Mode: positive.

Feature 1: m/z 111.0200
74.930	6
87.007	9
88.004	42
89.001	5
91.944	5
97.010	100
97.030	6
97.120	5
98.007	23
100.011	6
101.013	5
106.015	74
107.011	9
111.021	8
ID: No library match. Formula: undetermined. Eluted at 7.9 min.

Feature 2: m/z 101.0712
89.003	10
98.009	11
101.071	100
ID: Best ion formula, uncertain: C4H9N2O+. This scan alone may not settle the call. Eluted at 8.8 min.

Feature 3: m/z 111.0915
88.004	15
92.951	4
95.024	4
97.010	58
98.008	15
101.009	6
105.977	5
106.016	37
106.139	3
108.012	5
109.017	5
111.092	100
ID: Best ion formula, uncertain: C6H11N2+. This scan alone may not settle the call. Eluted at 8.9 min.

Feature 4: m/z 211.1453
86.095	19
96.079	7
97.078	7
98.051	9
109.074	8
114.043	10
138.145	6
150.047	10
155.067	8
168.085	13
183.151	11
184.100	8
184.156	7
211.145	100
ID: Ion formula C11H19N2O2+; adduct and structure open. This scan alone may not settle the call. Eluted at 8.0 min.

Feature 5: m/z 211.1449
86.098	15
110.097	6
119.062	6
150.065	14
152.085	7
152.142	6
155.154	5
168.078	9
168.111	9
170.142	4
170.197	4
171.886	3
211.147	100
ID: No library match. Formula: undetermined. Low-mass fragments fit 155.154 C9H19N2+, 86.098 C5H12N+. Eluted at 8.5 min.

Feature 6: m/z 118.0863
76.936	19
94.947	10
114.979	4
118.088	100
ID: Ion formula C5H12NO2+; adduct and structure open. This scan alone may not settle the call. Eluted at 7.9 min.

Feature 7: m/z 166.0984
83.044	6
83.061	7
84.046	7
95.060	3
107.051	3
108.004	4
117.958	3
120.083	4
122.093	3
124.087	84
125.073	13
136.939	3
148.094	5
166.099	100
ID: Likely formula C8H11N3O ([M+H]+, ion C8H12N3O+). This scan alone may not settle the call. (p = 0.84). Eluted at 9.0 min.
Possible structures for C8H11N3O [M+H]+ (probability): N-(2,5-dimethylpyrimidin-4-yl)acetamide, CC(=O)Nc1nc(C)ncc1C (in silico) (8%) | CC(=O)Nc1cnc(C)nc1C (in silico) (4%) | CC(=O)Nc1nc(C)cnc1C (in silico) (3%) | none of these (85%)

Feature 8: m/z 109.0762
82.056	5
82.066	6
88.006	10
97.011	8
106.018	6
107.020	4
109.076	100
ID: Likely formula C6H8N2 ([M+H]+, ion C6H9N2+). Eluted at 9.1 min.

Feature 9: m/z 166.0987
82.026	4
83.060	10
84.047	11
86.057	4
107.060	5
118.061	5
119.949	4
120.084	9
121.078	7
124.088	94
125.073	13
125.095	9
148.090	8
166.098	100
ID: Assigned ions: 125.073 C6H9N2O+, 121.078 C7H9N2+, 83.060 C4H7N2+. Likely formula C8H11N3O ([M+H]+, ion C8H12N3O+). Eluted at 8.0 min.

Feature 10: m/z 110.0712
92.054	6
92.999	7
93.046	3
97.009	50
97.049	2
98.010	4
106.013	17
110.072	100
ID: Likely formula C5H7N3 ([M+H]+, ion C5H8N3+). Eluted at 9.1 min.

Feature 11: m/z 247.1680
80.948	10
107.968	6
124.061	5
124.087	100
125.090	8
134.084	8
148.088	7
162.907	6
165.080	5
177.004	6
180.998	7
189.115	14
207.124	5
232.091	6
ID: Best ion formula, uncertain: C12H19N6+. This scan alone may not settle the call. (p = 0.90). Eluted at 8.8 min.

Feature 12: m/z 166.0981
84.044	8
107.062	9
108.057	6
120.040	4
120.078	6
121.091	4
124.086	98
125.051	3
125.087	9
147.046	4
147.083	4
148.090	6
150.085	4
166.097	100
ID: Fragment formulas: 124.086 C6H10N3+, 107.062 C6H7N2+. Likely formula C8H11N3O ([M+H]+, ion C8H12N3O+). (p = 0.81). Eluted at 8.5 min.
Possible structures for C8H11N3O [M+H]+ (probability): N-(2,4-diaminophenyl)acetamide, CC(=O)Nc1ccc(N)cc1N (6%) | CC(=O)Nc1ccc(C)c(N)n1 (in silico) (5%) | CC(=O)Nc1nc(N)ccc1C (in silico) (4%) | CC(=O)Nc1cc(C)cc(N)n1 (in silico) (4%) | none of these (81%)

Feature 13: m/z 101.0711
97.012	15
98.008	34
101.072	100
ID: Best ion formula, uncertain: C4H9N2O+. Eluted at 8.3 min.

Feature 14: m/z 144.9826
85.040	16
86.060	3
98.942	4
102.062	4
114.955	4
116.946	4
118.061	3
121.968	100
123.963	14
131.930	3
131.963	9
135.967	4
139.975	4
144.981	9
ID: Reads as inorganic or metal-containing ion. (p = 0.80). Eluted at 8.7 min.

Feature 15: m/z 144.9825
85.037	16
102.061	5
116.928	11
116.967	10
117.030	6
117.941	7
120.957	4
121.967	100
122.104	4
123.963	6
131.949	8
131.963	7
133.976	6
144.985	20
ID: Best ion formula, uncertain: C5H2N2NaS+. Much of the strong signal is not assigned to this ion. Eluted at 7.9 min.

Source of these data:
Study organism: Escherichia coli
Acquired on: maXis 4G
Sample: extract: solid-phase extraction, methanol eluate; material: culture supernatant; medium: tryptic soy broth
Data set: AMG Bloom Attack
Keywords: bacteria, cultures, bloom
Repository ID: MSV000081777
